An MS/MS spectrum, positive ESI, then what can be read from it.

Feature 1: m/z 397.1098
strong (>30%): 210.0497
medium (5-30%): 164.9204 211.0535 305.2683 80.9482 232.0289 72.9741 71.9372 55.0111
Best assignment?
Ion formula probably C16H22NaO10+. This ion alone may not settle the call. Estimated probability 0.83. Retention time: 0.5 min.

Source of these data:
Source: Homo sapiens
Mass spectrometer: Q Exactive
This injection: material: blood plasma
Project: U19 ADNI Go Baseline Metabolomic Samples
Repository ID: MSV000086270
